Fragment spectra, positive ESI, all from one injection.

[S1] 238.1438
109.0616, 117 / 119.0859, 54 C9H11+ / 136.1127, 181 C9H14N+ /
148.0755, 117 C9H10NO+ loss of C4H10O2 / 177.0341, 80 / 178.1238, 999 C11H16NO+ loss of C2H4O2 /
179.1244, 62 / 238.1464, 129 C13H20NO3+ precursor
Call: Likely formula C13H19NO3 ([M+H]+, ion C13H20NO3+). (p = 0.85). Retention 5.5 min.

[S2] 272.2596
100.0764, 115 C5H10NO+ / 106.0859, 42 C4H12NO2+ / 254.2484, 999 C16H32NO+ loss of H2O /
255.2526, 191 / 256.2644, 99 / 272.2607, 102 C16H34NO2+ precursor
Call: Likely formula C16H33NO2 ([M+H]+, ion C16H34NO2+). (p = 0.79). Retention 5.9 min.
Possible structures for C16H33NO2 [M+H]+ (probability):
CCCCCCCCCCCCN1CCOC(O)C1 (in silico), p=11%
none of these, p=89%

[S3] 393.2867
292.2010, 91 / 293.1877, 47 C16H25N2O3+ / 302.1870, 144 /
376.2605, 999 C21H34N3O3+ loss of NH3 / 377.2639, 220
Call: Tentatively CC(C)(C)C(=O)Nc1cc(NC(=O)C(C)(C)C)cc(NC(=O)C(C)(C)C)c1 (C21H33N3O3, [M+NH4]+). (p = 0.67). Retention 6.1 min.
Possible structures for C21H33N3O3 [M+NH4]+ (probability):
CC(C)(C)C(=O)Nc1cc(NC(=O)C(C)(C)C)cc(NC(=O)C(C)(C)C)c1, p=67%
N-[3,5-bis(2-methylbutanoylamino)phenyl]-2-methylbutanamide, CCC(C)C(=O)Nc1cc(NC(=O)C(C)CC)cc(NC(=O)C(C)CC)c1, p=5%
none of these, p=28%

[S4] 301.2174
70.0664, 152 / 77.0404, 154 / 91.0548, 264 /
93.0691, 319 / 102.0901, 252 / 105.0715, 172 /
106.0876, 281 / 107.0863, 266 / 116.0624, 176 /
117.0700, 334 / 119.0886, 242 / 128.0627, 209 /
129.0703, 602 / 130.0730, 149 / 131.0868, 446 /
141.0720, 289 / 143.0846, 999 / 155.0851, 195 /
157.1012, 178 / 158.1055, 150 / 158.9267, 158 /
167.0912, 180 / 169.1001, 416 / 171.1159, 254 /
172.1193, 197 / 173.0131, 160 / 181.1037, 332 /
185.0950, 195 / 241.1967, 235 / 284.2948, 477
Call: Mass differences fit C2H4O2 to 241.1967. Low-mass fragments fit 157.1012 C12H13+, 129.0703 C10H9+, 117.0700 C9H9+, 107.0863 C8H11+, 91.0548 C7H7+. Commonly read as 91.0548 (benzyl or tropylium), though other structures fit. Formula: undetermined. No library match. Retention 6.4 min.

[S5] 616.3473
81.0330, 57 C5H5O+ / 122.0607, 118 C7H8NO+ / 140.0711, 218 C7H10NO2+ /
152.0701, 228 C8H10NO2+ / 170.0827, 98 / 188.0916, 357 C8H14NO4+ /
220.0383, 111 C7H11NO5P+ / 289.9407, 98 / 290.9297, 74 /
294.0726, 114 / 313.2737, 999 C19H37O3+ / 314.2758, 344 /
329.9488, 72 / 331.9574, 96 / 393.9725, 183 /
413.9767, 106 / 455.9831, 117 / 457.9912, 62 /
475.9913, 154 / 477.9873, 124 / 514.2921, 152 /
532.3036, 437 C26H47NO8P+ loss of CH8O4 / 533.3137, 107 C26H48NO8P+• / 540.0054, 378 /
558.0183, 230 / 580.3114, 70
Call: Likely formula C27H54NO12P ([M+H]+, ion C27H55NO12P+). Likely class: Glycerophospholipids. A better scan would help confirm this. (p = 0.87). Retention 6.8 min.
Possible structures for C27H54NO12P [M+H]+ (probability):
CCCCCCCCCCCCCCCC(=O)OCC(O)COP(=O)(O)OCCNCC1(O)OCC(O)C(O)C1O, p=26%
CCCCCCCCCCCCCCCC(=O)OC(CO)COP(=O)(O)OCCNCC1(O)OCC(O)C(O)C1O, p=17%
none of these, p=57%

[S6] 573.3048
98.9842, 48 H4O4P+ / 155.0114, 212 C3H8O5P+ / 173.0228, 43 /
313.2739, 999 C19H37O3+ / 314.2770, 142
Call: Probably LPI 16:0, C25H49O12P, as [M+H]+. (p = 0.90). Retention 6.9 min.

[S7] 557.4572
81.0708, 59 C6H9+ / 95.0861, 61 C7H11+ / 105.0702, 53 C8H9+ /
109.1012, 72 C8H13+ / 119.0856, 83 C9H11+ / 121.1011, 46 C9H13+ /
123.1182, 77 / 131.0860, 47 C10H11+ / 133.1007, 64 C10H13+ /
135.1168, 46 C10H15+ / 145.1030, 62 / 149.1336, 55 C11H17+ /
159.1183, 37 / 161.1333, 113 C12H17+ / 173.1313, 58 /
175.1481, 89 C13H19+ / 187.1490, 51 C14H19+ / 189.1654, 52 /
211.1493, 36 C16H19+ / 231.2112, 43 C17H27+ / 265.2153, 43 /
279.2311, 62 / 299.2365, 44 / 303.2304, 44 /
311.2391, 39 / 317.2484, 67 C21H33O2+ / 331.2661, 39 /
387.3282, 46 C26H43O2+ / 415.3559, 44 / 451.3539, 37 /
487.3755, 40 / 521.4359, 145 C36H57O2+ loss of 2 H2O / 522.4377, 54 /
539.4482, 111 C36H59O3+ loss of H2O / 540.4501, 49 / 557.4561, 999 C36H61O4+ precursor
Call: Ion formula probably C36H61O4+. (p = 0.81). Retention 7.1 min.

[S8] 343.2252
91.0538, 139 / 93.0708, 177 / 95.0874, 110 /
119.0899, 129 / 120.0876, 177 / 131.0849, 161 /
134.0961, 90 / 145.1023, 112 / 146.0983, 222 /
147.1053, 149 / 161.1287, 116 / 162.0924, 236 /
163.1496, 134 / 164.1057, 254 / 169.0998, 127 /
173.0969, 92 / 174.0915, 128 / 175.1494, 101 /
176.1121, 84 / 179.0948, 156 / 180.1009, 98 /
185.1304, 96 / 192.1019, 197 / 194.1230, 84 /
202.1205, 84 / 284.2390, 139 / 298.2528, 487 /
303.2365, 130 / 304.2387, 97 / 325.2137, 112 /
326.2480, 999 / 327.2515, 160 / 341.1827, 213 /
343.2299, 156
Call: Ion formula probably C20H32NaO3+. Some main peaks are unassigned, so the spectrum may be mixed. Retention 7.1 min.

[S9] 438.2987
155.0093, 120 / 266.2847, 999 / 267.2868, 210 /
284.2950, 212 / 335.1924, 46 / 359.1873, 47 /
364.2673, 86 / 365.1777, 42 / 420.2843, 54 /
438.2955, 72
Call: Tentative formulas, best first: C21H45NO6P+ 0.72. Top candidate: [M+H]+ of C21H44NO6P. Assuming C21H45NO6P+: main product ions: 284.2950 C18H38NO+, 266.2847 C18H36N+. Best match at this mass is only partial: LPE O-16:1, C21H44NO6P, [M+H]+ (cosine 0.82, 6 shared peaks). Retention 7.1 min.

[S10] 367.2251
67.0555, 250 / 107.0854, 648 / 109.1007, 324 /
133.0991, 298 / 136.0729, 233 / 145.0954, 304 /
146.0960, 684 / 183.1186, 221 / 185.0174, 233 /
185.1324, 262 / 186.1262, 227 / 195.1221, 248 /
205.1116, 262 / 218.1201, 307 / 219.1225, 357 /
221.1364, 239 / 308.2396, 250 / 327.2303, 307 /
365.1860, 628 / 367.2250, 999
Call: Ion formula probably C22H32NaO3+. A better scan would help confirm this. Some main peaks are unassigned, so the spectrum may be mixed. Retention 7.2 min.

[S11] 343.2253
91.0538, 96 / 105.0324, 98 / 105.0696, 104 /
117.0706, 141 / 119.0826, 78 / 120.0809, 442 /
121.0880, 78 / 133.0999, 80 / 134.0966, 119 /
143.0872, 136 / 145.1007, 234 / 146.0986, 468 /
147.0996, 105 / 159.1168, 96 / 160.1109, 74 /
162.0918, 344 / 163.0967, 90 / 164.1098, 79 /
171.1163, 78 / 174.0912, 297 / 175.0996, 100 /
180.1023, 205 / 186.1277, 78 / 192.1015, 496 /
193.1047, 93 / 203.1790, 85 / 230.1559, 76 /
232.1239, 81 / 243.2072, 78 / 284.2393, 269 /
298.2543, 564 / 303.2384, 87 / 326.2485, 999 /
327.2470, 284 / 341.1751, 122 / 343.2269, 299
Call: Low-mass fragments fit 159.1168 C12H15+, 134.0966 C9H12N+, 120.0809 C8H10N+, 117.0706 C9H9+, 105.0696 C8H9+. Commonly read as 120.0809 (phenylalanine immonium), though other structures fit. Formula: undetermined. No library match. Retention 7.2 min.

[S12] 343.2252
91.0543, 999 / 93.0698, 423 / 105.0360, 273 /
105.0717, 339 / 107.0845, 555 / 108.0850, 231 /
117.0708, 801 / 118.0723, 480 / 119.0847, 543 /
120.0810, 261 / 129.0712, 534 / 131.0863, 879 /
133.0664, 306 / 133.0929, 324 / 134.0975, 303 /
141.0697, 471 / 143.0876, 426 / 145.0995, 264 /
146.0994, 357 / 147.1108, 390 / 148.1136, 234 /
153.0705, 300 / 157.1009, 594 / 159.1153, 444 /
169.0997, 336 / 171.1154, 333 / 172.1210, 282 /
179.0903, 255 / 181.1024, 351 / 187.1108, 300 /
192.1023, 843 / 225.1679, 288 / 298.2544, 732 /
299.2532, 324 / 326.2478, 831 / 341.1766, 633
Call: Low-mass fragments fit 141.0697 C11H9+, 131.0863 C10H11+, 120.0810 C8H10N+, 93.0698 C7H9+, 91.0543 C7H7+. Commonly read as 120.0810 (phenylalanine immonium), 91.0543 (benzyl or tropylium), though other structures fit. Formula: undetermined. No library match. Retention 7.2 min.

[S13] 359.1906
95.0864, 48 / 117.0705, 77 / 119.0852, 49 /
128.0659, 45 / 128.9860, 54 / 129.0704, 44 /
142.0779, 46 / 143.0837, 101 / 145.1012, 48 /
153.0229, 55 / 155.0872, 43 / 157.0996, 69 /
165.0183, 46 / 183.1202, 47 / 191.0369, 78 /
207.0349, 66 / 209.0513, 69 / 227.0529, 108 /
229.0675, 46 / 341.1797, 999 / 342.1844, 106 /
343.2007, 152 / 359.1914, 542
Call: Mass differences fit H2O to 341.1797. Low-mass fragments fit 117.0705 C9H9+. Formula: undetermined. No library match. Retention 7.3 min.

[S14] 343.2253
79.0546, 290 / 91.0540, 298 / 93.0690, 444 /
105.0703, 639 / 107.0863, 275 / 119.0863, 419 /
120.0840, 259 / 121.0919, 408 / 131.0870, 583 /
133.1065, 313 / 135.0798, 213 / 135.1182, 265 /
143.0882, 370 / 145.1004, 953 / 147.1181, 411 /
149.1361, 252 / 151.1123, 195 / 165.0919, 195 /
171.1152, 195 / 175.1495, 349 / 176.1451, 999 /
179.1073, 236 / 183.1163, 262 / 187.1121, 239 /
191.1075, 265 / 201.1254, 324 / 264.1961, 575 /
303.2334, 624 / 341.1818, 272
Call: Ion formula probably C20H32NaO3+. A better scan would help confirm this. Retention 7.4 min.

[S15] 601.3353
98.9844, 41 H4O4P+ / 155.0110, 134 C3H8O5P+ / 341.3056, 999 C21H41O3+ /
342.3091, 231
Call: Probably LPI 18:0, C27H53O12P, as [M+H]+. (p = 0.78). Retention 7.5 min.

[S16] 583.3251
95.0869, 64 / 98.9844, 106 H4O4P+ / 109.1022, 42 C8H13+ /
155.0112, 999 C3H8O5P+ / 267.2717, 79 / 317.0642, 52 C9H18O10P+ /
341.3057, 469 C21H41O3+ / 342.3077, 109
Call: Probably LPI 18:0, C27H53O12P, as [M+H-H2O]+. (p = 0.78). Retention 7.5 min.

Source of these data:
Organism or sample type: Homo sapiens
Acquired on: maXis
Material: blood plasma
Clinical group: HIV-, Current MDD
Dataset: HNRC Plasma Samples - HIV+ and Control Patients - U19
